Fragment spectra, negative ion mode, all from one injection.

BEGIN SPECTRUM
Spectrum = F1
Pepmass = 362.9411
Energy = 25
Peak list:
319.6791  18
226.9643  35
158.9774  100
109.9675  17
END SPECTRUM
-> Likely inorganic or metal-containing ion. (p = 0.65). RT 14.3 min.

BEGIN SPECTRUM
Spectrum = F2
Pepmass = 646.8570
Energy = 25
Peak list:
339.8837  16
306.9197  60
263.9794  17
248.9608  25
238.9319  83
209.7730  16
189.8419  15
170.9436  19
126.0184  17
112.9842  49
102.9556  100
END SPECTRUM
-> Likely inorganic or metal-containing ion. (p = 0.80). RT 14.3 min.

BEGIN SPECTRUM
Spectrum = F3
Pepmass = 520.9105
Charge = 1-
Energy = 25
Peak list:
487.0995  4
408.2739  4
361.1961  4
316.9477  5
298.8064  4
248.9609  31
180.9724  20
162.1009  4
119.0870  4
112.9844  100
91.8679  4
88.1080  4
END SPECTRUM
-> Likely inorganic or metal-containing ion. (p = 0.80). RT 14.1 min.

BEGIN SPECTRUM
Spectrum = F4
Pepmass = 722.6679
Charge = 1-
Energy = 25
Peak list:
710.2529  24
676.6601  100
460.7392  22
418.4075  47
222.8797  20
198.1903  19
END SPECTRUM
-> Tentative composition C45H88NO5-. RT 14.3 min.

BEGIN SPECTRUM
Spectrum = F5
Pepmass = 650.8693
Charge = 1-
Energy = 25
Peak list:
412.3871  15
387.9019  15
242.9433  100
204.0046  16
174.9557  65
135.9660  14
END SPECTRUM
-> Likely inorganic or metal-containing ion. (p = 0.65). RT 14.2 min.

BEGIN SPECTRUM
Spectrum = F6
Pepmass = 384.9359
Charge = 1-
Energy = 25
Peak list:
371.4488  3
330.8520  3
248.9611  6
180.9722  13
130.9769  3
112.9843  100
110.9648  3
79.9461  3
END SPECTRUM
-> Reads as salt cluster ion (C6O6F9Na2-). (p = 0.96). RT 14.3 min.

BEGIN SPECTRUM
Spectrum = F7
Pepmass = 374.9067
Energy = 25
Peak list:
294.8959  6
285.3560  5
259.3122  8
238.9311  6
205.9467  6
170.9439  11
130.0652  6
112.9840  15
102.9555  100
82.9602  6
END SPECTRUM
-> Reads as salt cluster ion (C5H5O10ClNa5-). (p = 0.97). RT 14.4 min.

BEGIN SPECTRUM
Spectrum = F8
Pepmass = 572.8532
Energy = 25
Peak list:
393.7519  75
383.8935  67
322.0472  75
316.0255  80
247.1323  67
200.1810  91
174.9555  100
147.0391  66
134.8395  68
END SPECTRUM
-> Likely inorganic or metal-containing ion. This scan alone may not settle the call. (p = 0.78). RT 14.3 min.

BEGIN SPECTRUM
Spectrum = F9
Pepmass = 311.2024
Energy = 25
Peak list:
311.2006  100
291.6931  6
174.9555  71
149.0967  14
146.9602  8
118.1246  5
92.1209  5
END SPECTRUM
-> Tentative composition C21H27O2-. RT 14.4 min.

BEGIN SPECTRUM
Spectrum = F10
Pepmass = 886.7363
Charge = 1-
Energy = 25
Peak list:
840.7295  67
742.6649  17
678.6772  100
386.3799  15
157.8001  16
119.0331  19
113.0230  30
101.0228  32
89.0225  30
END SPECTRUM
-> Tentative composition C51H100NO10-. (p = 0.66). RT 14.4 min.
Peak formulas, by exact mass: 840.7295 C50H98NO8- loss of CH2O2; 678.6772 C44H88NO3-; 386.3799 C27H48N-

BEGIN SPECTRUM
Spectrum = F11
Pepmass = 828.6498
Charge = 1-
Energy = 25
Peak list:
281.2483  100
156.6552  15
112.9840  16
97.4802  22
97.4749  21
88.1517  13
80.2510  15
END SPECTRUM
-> Composition C47H91NO8P-; not identified further. This scan alone may not settle the call. Some main peaks are unassigned, so the spectrum may be mixed. RT 14.3 min.

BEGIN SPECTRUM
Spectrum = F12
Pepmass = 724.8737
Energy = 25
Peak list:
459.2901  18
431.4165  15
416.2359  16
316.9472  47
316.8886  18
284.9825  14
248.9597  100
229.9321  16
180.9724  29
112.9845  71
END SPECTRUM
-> Reads as salt cluster ion (C11H7O18F6Na8-). (p = 0.87). RT 14.4 min.

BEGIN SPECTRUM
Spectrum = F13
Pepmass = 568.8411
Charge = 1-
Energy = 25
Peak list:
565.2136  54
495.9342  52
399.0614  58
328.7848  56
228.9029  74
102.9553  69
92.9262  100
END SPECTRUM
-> Likely inorganic or metal-containing ion. (p = 0.65). RT 14.4 min.

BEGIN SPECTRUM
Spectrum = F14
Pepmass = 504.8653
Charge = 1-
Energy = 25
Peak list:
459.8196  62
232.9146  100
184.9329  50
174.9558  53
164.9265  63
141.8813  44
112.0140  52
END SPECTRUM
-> Likely inorganic or metal-containing ion. (p = 0.65). RT 14.3 min.

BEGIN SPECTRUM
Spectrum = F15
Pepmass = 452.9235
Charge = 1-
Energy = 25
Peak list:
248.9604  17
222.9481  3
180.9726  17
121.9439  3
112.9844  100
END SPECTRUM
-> Likely inorganic or metal-containing ion. (p = 0.80). RT 14.3 min.

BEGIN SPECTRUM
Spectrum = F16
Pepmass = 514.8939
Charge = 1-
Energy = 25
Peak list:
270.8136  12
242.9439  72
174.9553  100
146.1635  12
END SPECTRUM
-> Likely inorganic or metal-containing ion. (p = 0.65). RT 14.4 min.

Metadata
Organism: Homo sapiens
MS platform: Thermo Q Exactive Orbitrap
Sample: a blank or control run
Sample: strain: RCC4; medium: DMEM with 10% fetal bovine serum; material: renal cancer cells; method: negative ion mode; extract: methanol-chloroform lipid extraction; genotype: control shRNA (shNC)
Data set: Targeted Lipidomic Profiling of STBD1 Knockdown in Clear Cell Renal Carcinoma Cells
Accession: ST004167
